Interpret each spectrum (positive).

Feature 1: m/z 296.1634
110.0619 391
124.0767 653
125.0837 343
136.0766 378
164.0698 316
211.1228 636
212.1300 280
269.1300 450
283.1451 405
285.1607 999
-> Fragments with one fitting formula: 136.0766 C8H10NO+, 124.0767 C7H10NO+. Possible markers: 136.0766 (tyrosine immonium). No confident formula. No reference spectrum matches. RT 253 s.

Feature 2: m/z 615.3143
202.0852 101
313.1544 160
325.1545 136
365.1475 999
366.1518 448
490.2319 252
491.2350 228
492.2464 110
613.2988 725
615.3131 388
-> Tentatively Urobilinogen, CCC1=C(C)C(Cc2[nH]c(Cc3[nH]c(CC4NC(=O)C(C)=C4CC)c(C)c3CCC(=O)O)c(CCC(=O)O)c2C)NC1=O (C33H44N4O6, [M+Na]+). Class: Tetrapyrroles and derivatives. RT 253 s.
Fragment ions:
615.3131 C33H44N4NaO6+ precursor
490.2319 C26H33N3NaO5+
313.1544 C16H22N2NaO3+
202.0852 C10H13NNaO2+
Candidates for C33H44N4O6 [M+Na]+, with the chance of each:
0.60 Urobilinogen, CCC1=C(C)C(Cc2[nH]c(Cc3[nH]c(CC4NC(=O)C(C)=C4CC)c(C)c3CCC(=O)O)c(CCC(=O)O)c2C)NC1=O
0.05 CCC1=C(C)C(Cc2[nH]c(Cc3[nH]c(CC4NC(=O)C(CC)=C4C)c(C)c3CCC(=O)O)c(CCC(=O)O)c2C)NC1=O
0.35 not listed

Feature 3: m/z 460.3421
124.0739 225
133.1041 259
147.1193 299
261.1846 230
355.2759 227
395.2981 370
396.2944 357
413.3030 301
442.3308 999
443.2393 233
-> Best ion formula, uncertain: C28H46NO4+. RT 269 s.

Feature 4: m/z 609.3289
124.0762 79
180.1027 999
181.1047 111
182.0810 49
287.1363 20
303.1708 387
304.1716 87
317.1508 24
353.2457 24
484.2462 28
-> Best ion formula, uncertain: C33H45N4O7+. Class: Tetrapyrroles and derivatives. RT 275 s.
Fragment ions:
303.1708 C17H23N2O3+
180.1027 C10H14NO2+
124.0762 C7H10NO+

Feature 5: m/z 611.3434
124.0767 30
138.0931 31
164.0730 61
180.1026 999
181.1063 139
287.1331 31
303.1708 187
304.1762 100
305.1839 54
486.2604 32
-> Ion C33H47N4O7+, likely [M+H]+ of C33H46N4O7; structure open. Class: Tetrapyrroles and derivatives. RT 283 s.
Fragment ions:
305.1839 C12H25N4O5+
304.1762 C14H26NO6+
303.1708 C17H23N2O3+
180.1026 C10H14NO2+

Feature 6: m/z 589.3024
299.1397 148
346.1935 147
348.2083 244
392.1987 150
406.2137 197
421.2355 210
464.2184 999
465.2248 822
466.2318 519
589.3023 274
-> Ion C33H41N4O6+, likely [M+H]+ of C33H40N4O6; structure open. Class: Tetrapyrroles and derivatives. RT 284 s.
Fragment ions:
589.3023 C33H41N4O6+ precursor
464.2184 C26H30N3O5+
421.2355 C22H33N2O6+
406.2137 C24H28N3O3+
392.1987 C23H26N3O3+
348.2083 C22H26N3O+
346.1935 C22H24N3O+
299.1397 C17H19N2O3+
Candidates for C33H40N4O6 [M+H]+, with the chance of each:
0.13 CC=C1C(=CC2=NC(=Cc3[nH]c(CC4NC(=O)C(CC)=C4C)c(C)c3CCC(=O)O)C(CCC(=O)O)=C2C)NC(=O)C1C (in silico)
0.87 not listed

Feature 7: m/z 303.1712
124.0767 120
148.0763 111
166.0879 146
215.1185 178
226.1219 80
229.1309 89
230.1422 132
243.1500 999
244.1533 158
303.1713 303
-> Tentatively CCC1=C(C)C(=O)NC1=Cc1[nH]c(C)c(CCC(=O)O)c1C or a related isomer (C17H22N2O3, [M+H]+). Class: Tetrapyrroles and derivatives. RT 295 s.
Fragment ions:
303.1713 C17H23N2O3+ precursor
243.1500 C15H19N2O+ (C2H4O2 lost)
230.1422 C14H18N2O+•
215.1185 C13H15N2O+ (C4H8O2 lost)
166.0879 C9H12NO2+
148.0763 C9H10NO+
124.0767 C7H10NO+
Candidates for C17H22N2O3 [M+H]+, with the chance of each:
0.10 CCC1=C(C)C(=O)NC1=Cc1[nH]c(C)c(CCC(=O)O)c1C
0.04 CCC1=C(CC)C(=Cc2[nH]cc(CCC(=O)O)c2C)NC1=O
0.03 CCC1=C(C)C(=O)NC1=Cc1cc(C)c(CCCC(=O)O)[nH]1
0.83 not listed

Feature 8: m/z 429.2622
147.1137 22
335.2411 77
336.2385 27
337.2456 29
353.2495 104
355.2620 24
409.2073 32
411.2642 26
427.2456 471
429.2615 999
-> The ion is C24H38NaO5+. This scan alone may not settle the call. RT 301 s.

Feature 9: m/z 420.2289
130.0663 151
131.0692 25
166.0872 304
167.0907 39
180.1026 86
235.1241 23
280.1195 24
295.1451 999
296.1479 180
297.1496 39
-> Best ion formula, uncertain: C25H30N3O3+. RT 310 s.
Fragment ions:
295.1451 C18H19N2O2+
180.1026 C10H14NO2+
166.0872 C9H12NO2+
130.0663 C9H8N+

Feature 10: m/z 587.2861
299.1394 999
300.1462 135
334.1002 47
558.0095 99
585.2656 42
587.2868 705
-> Best ion formula, uncertain: C33H39N4O6+. This scan alone may not settle the call. RT 315 s.
Fragment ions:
587.2868 C33H39N4O6+ precursor
300.1462 C14H22NO6+
299.1394 C17H19N2O3+
Candidates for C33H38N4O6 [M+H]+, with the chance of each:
0.27 C=CC1=C(C)C(=O)NC1=Cc1[nH]c(Cc2[nH]c(CC3=NC(=O)C(CC)=C3C)c(C)c2CCC(=O)O)c(CCC(=O)O)c1C
0.73 not listed

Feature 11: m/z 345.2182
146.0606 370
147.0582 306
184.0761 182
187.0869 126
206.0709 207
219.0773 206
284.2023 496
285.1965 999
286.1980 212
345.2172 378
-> Ion C20H29N2O3+, likely [M+H]+ of C20H28N2O3; structure open. RT 328 s.
Fragment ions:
345.2172 C20H29N2O3+ precursor
285.1965 C18H25N2O+ (C2H4O2 lost)
284.2023 C19H26NO+ (CH3NO2 lost)
219.0773 C11H11N2O3+
187.0869 C11H11N2O+
184.0761 C12H10NO+
146.0606 C9H8NO+

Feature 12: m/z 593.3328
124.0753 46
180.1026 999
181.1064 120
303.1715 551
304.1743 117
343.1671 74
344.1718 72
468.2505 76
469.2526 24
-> Tentatively Urobilinogen, CCC1=C(C)C(Cc2[nH]c(Cc3[nH]c(CC4NC(=O)C(C)=C4CC)c(C)c3CCC(=O)O)c(CCC(=O)O)c2C)NC1=O (C33H44N4O6, [M+H]+). Class: Tetrapyrroles and derivatives. RT 328 s.
Fragment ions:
468.2505 C26H34N3O5+
343.1671 C19H23N2O4+
303.1715 C17H23N2O3+
180.1026 C10H14NO2+
124.0753 C7H10NO+
Candidates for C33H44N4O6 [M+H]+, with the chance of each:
0.65 Urobilinogen, CCC1=C(C)C(Cc2[nH]c(Cc3[nH]c(CC4NC(=O)C(C)=C4CC)c(C)c3CCC(=O)O)c(CCC(=O)O)c2C)NC1=O
0.06 CCC1=C(C)C(Cc2[nH]c(Cc3[nH]c(CC4NC(=O)C(CC)=C4C)c(C)c3CCC(=O)O)c(CCC(=O)O)c2C)NC1=O
0.29 not listed

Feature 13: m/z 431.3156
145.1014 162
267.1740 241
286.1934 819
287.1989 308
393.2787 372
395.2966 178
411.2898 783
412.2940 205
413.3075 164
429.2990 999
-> The ion is C27H43O4+. RT 338 s.

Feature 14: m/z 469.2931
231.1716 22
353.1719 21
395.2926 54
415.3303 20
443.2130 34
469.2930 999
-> The ion is C27H42NaO5+. This ion alone may not settle the call. RT 340 s.

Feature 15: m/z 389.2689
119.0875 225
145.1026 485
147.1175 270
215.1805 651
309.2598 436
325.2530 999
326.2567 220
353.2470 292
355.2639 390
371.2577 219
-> Tentatively 3,12-Diketocholanic acid, CC(CCC(=O)O)C1CCC2C3CCC4CC(=O)CCC4(C)C3CC(=O)C12C or a related isomer (C24H36O4, [M+H]+). Class: Steroids and steroid derivatives. RT 344 s.
Fragment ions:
325.2530 C23H33O+ (CH2O2 + H2O lost)
309.2598 C23H33+ (CH4O4 lost)
215.1805 C16H23+
147.1175 C11H15+
145.1026 C11H13+
Candidates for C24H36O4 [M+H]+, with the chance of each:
0.40 3,12-Diketocholanic acid, CC(CCC(=O)O)C1CCC2C3CCC4CC(=O)CCC4(C)C3CC(=O)C12C
0.04 7,12-Dioxo-5beta-cholan-24-oic acid, CC(CCC(=O)O)C1CCC2C3C(=O)CC4CCCCC4(C)C3CC(=O)C12C
0.56 not listed

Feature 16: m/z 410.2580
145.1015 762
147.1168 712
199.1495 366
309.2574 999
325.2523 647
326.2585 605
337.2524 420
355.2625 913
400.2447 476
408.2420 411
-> Fragments with one fitting formula: 147.1168 C11H15+, 145.1015 C11H13+. No confident formula. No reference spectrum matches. RT 349 s.

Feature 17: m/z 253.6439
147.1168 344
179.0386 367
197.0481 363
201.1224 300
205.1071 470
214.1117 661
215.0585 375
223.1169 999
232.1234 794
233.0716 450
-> No confident formula. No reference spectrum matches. RT 349 s.

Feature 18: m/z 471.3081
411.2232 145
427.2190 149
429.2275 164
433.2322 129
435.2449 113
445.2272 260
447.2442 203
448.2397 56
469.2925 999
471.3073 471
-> Best ion formula, uncertain: C27H44NaO5+. This ion alone may not settle the call. RT 354 s.

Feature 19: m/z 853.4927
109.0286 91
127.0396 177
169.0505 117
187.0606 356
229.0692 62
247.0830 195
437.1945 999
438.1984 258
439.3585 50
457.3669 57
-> Ion C45H73O15+, likely [M+H]+ of C45H72O15; structure open. RT 354 s.

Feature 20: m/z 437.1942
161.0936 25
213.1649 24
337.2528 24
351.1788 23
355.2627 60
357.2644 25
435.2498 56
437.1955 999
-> The ion is C24H30NaO6+. This scan alone may not settle the call. RT 355 s.

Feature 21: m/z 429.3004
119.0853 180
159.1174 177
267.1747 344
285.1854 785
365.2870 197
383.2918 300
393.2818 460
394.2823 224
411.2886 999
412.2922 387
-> The ion is C27H41O4+. RT 356 s.
Fragment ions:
393.2818 C27H37O2+ (2 H2O lost)
365.2870 C26H37O+ (CH2O2 + H2O lost)
285.1854 C19H25O2+
267.1747 C19H23O+
159.1174 C12H15+
119.0853 C9H11+

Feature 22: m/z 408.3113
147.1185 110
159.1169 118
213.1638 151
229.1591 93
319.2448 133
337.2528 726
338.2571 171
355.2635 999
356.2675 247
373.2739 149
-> Tentatively 7alpha-hydroxy-3-oxo-5beta-cholan-24-oate, CC(CCC(=O)O)C1CCC2C3C(O)CC4CC(=O)CCC4(C)C3CCC12C or a related isomer (C24H38O4, [M+NH4]+). Class: Steroids and steroid derivatives. RT 369 s.
Fragment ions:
373.2739 C24H37O3+ (H2O + NH3 lost)
355.2635 C24H35O2+ (2 H2O + NH3 lost)
337.2528 C24H33O+ (H9NO3 lost)
319.2448 C24H31+ (H11NO4 lost)
213.1638 C16H21+
159.1169 C12H15+
147.1185 C11H15+
Candidates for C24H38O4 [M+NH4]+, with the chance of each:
0.40 7alpha-hydroxy-3-oxo-5beta-cholan-24-oate, CC(CCC(=O)O)C1CCC2C3C(O)CC4CC(=O)CCC4(C)C3CCC12C
0.24 12alpha-hydroxy-3-oxo-5beta-cholan-24-oate, CC(CCC(=O)O)C1CCC2C3CCC4CC(=O)CCC4(C)C3CC(O)C12C
0.06 3beta-Hydroxy-11-oxo-5beta-cholan-24-oic Acid, CC(CCC(=O)O)C1CCC2C3CCC4CC(O)CCC4(C)C3C(=O)CC12C
0.05 CC(CCC(=O)O)C1CCC2C3CC(=O)C4CC(O)CCC4(C)C3CCC12C
0.25 not listed

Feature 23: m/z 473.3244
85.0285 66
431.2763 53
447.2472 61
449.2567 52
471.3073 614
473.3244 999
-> The ion is C27H46NaO5+. This scan alone may not settle the call. RT 372 s.

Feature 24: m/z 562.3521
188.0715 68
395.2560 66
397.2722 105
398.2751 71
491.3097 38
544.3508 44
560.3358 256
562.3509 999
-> The ion is C33H49NNaO5+. RT 385 s.

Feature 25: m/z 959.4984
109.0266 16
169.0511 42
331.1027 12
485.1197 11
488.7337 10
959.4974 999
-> Best ion formula, uncertain: C49H76NaO17+. This scan alone may not settle the call. RT 403 s.
Fragment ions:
959.4974 C49H76NaO17+ precursor
169.0511 C8H9O4+
109.0266 C4H6NaO2+

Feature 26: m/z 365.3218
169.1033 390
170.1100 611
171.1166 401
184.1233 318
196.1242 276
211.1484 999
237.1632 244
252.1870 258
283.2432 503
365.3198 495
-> Tentative formulas, best first: C27H41+, score 0.41. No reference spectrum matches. RT 406 s.

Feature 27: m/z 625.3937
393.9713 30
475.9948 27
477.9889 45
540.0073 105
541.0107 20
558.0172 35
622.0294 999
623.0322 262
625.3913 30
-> Best ion formula, uncertain: C34H57O10+. This spectrum alone may not be enough to confirm it. Some main peaks are unassigned, so the spectrum may be mixed. RT 409 s.

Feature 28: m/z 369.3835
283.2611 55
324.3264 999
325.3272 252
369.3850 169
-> Likely Stearamidopropyl dimethylamine, CCCCCCCCCCCCCCCCCC(=O)NCCCN(C)C or a close isomer (C23H48N2O, [M+H]+). Class: Fatty Acyls. RT 440 s.
Fragment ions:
369.3850 C23H49N2O+ precursor
324.3264 C21H42NO+ (C2H7N lost)
Candidates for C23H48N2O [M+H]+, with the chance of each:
0.80 Stearamidopropyl dimethylamine, CCCCCCCCCCCCCCCCCC(=O)NCCCN(C)C
0.20 not listed

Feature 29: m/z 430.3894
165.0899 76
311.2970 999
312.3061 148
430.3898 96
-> The ion is C25H52NO4+. This scan alone may not settle the call. RT 447 s.
Fragment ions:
430.3898 C25H52NO4+ precursor
311.2970 C20H39O2+

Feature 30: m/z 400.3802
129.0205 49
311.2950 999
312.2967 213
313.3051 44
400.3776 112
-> Tentatively 2-hydroxyethyl-dimethyl-(2-octadecanoyloxyethyl)azanium, CCCCCCCCCCCCCCCCCC(=O)OCC[N+](C)(C)CCO or a related isomer (C24H50NO3, [M]+). RT 456 s.
Fragment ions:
400.3776 C24H50NO3+ precursor
311.2950 C20H39O2+ (C4H11NO lost)
Candidates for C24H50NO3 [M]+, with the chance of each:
0.59 2-hydroxyethyl-dimethyl-(2-octadecanoyloxyethyl)azanium, CCCCCCCCCCCCCCCCCC(=O)OCC[N+](C)(C)CCO
0.41 not listed

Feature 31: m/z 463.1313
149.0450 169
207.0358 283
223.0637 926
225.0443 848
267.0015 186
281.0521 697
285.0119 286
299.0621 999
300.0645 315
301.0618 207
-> No confident formula. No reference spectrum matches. RT 470 s.

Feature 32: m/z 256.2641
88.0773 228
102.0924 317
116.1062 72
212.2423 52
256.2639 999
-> The ion is C16H34NO+. This scan alone may not settle the call. RT 474 s.

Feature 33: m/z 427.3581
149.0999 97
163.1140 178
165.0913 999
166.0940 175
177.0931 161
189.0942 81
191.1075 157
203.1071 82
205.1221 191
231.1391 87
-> Ion C29H47O2+, likely [M+H]+ of C29H46O2; structure open. Class: Prenol lipids. This scan alone may not settle the call. RT 499 s.
Fragment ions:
231.1391 C15H19O2+
203.1071 C13H15O2+
191.1075 C12H15O2+
165.0913 C10H13O2+
Candidates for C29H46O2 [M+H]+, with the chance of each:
0.30 CC(C)=CCCC(C)=CCCC(C)CCCC1(C)CCc2c(C)c(O)c(C)c(C)c2O1
0.05 CC(C)=CCCC(C)=CCCC(C)=CCCC(C)CCc1c(C)c(O)c(C)c(C)c1O
0.65 not listed

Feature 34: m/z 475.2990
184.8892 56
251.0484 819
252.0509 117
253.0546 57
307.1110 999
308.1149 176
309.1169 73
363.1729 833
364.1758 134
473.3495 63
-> Ion C28H44O4P+, likely [M+H]+ of C28H43O4P; structure open. Class: Organic phosphoric acids and derivatives. RT 507 s.
Fragment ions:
363.1729 C20H28O4P+
307.1110 C16H20O4P+
251.0484 C12H12O4P+
Candidates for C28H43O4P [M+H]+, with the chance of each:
0.30 bis(2,4-ditert-butylphenyl) hydrogen phosphate, CC(C)(C)c1ccc(OP(=O)(O)Oc2ccc(C(C)(C)C)cc2C(C)(C)C)c(C(C)(C)C)c1
0.07 bis(2,6-ditert-butylphenyl) hydrogen phosphate, CC(C)(C)c1cccc(C(C)(C)C)c1OP(=O)(O)Oc1c(C(C)(C)C)cccc1C(C)(C)C
0.04 CC(C)(C)CC(C)(C)c1ccc(OP(=O)(O)Oc2ccc(C(C)(C)CC(C)(C)C)cc2)cc1
0.03 bis(3,5-ditert-butylphenyl) hydrogen phosphate, CC(C)(C)c1cc(OP(=O)(O)Oc2cc(C(C)(C)C)cc(C(C)(C)C)c2)cc(C(C)(C)C)c1
0.56 not listed

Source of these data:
Organism: Acinonyx jubatus
Instrument: maXis
Preparation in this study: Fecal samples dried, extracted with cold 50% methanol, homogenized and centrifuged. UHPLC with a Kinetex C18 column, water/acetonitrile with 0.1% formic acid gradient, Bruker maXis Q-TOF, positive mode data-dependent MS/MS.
Sample: treatment: diet transition phase 2; method: C18 UHPLC, maXis Q-TOF, positive mode; material: feces; extract: 50% methanol
Study: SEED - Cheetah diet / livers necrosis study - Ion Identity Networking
